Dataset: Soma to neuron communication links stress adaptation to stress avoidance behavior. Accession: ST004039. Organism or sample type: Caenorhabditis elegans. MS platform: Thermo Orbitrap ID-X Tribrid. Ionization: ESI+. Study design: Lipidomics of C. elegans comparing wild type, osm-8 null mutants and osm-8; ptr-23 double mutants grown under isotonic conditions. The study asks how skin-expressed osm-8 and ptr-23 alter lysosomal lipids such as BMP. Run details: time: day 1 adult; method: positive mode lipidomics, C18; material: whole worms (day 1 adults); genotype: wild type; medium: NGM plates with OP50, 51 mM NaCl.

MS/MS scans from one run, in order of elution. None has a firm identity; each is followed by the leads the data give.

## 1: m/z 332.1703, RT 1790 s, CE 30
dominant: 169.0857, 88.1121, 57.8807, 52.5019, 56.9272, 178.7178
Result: Tentative composition C15H26NO7+. The spectrum may be mixed.
Peaks: 169.0857 C9H13O3+; 88.1121 C5H14N+

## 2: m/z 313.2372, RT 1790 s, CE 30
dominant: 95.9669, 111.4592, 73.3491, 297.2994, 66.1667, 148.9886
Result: Tentative composition C18H33O4+. Much of the strong signal is not assigned to this ion. The spectrum may be mixed.

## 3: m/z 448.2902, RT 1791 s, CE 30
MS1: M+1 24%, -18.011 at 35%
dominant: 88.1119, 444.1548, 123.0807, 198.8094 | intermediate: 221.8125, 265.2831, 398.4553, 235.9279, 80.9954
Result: The ion is C22H42NO8+. This scan alone may not settle the call. Much of the strong signal is not assigned to this ion.

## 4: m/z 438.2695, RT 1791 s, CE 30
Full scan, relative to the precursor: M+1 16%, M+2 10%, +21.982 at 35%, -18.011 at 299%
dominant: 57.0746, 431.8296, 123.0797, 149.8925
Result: Tentative composition C20H40NO9+. Another ion of the same compound would help confirm this. Much of the strong signal is not assigned to this ion.

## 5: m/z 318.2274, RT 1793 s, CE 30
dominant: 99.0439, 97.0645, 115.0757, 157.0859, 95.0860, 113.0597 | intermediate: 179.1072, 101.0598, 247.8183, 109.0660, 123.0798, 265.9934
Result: Tentative composition C16H32NO5+. The spectrum may be mixed.
Peaks: 157.0859 C8H13O3+; 123.0798 C8H11O+; 115.0757 C6H11O2+; 113.0597 C6H9O2+; 101.0598 C5H9O2+; 99.0439 C5H7O2+; 97.0645 C6H9O+; 95.0860 C7H11+

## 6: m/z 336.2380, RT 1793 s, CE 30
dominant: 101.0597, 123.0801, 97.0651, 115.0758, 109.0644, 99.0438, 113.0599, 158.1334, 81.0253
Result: Tentative composition C16H34NO6+. The spectrum may be mixed.
Peaks: 123.0801 C8H11O+; 115.0758 C6H11O2+; 113.0599 C6H9O2+; 109.0644 C7H9O+; 101.0597 C5H9O2+; 99.0438 C5H7O2+; 97.0651 C6H9O+

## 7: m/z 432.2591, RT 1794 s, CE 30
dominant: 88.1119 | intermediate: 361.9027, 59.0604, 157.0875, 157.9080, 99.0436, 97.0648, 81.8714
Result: Tentative composition C21H38NO8+. This scan alone may not settle the call. The spectrum may be mixed.
Peaks: 157.0875 C11H11N+•; 99.0436 C5H7O2+; 97.0648 C6H9O+; 88.1119 C5H14N+

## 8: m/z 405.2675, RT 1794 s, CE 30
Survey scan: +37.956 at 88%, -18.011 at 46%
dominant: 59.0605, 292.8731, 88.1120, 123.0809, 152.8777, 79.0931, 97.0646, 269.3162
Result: Tentative composition C20H38NO7+. The selected precursor is its M+1 isotope peak.

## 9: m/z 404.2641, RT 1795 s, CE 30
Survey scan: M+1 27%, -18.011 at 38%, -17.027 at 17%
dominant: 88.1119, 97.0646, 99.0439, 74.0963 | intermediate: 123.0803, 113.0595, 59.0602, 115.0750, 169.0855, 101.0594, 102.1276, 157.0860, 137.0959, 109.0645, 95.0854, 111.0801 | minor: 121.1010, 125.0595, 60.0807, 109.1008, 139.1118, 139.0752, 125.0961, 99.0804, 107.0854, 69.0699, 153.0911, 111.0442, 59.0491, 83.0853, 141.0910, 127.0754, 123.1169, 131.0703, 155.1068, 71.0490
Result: Tentative composition C20H38NO7+.
Peaks: 169.0855 C9H13O3+; 157.0860 C8H13O3+; 155.1068 C9H15O2+; 153.0911 C9H13O2+; 141.0910 C8H13O2+; 139.1118 C9H15O+; 139.0752 C8H11O2+; 137.0959 C9H13O+; 131.0703 C6H11O3+; 127.0754 C7H11O2+; 125.0961 C8H13O+; 125.0595 C7H9O2+; 123.1169 C9H15+; 123.0803 C8H11O+; 121.1010 C9H13+; 115.0750 C6H11O2+; 113.0595 C6H9O2+; 111.0801 C7H11O+; 111.0442 C6H7O2+; 109.1008 C8H13+; 109.0645 C7H9O+; 107.0854 C8H11+; 102.1276 C6H16N+; 101.0594 C5H9O2+; 99.0804 C6H11O+; 99.0439 C5H7O2+; 97.0646 C6H9O+; 95.0854 C7H11+; 88.1119 C5H14N+; 83.0853 C6H11+; 74.0963 C4H12N+; 71.0490 C4H7O+; 69.0699 C5H9+; 60.0807 C3H10N+; 59.0491 C3H7O+

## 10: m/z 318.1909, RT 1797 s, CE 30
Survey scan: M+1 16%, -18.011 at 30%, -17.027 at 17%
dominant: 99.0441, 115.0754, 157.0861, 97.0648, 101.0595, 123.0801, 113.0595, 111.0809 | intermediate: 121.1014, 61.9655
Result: Tentative composition C15H28NO6+.
Peaks: 157.0861 C8H13O3+; 123.0801 C8H11O+; 121.1014 C9H13+; 115.0754 C6H11O2+; 113.0595 C6H9O2+; 111.0809 C7H11O+; 101.0595 C5H9O2+; 99.0441 C5H7O2+; 97.0648 C6H9O+

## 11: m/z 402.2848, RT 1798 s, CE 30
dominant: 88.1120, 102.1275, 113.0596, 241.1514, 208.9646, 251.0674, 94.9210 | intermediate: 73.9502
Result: Tentative composition C21H40NO6+. The spectrum may be mixed.
Peaks: 113.0596 C6H9O2+; 102.1275 C6H16N+; 88.1120 C5H14N+

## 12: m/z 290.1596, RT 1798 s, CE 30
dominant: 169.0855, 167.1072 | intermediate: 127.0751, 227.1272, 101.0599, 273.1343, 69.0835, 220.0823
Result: Ion C13H24NO6+, likely [M+NH4]+ of C13H20O6; structure open. The spectrum may be mixed.
Peaks: 227.1272 C12H19O4+ loss of CH5NO2; 169.0855 C9H13O3+; 167.1072 C10H15O2+; 127.0751 C7H11O2+; 101.0599 C5H9O2+

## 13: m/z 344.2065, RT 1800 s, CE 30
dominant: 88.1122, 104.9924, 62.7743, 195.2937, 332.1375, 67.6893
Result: Tentative composition C17H30NO6+. This scan alone may not settle the call. Much of the strong signal is not assigned to this ion. The spectrum may be mixed.
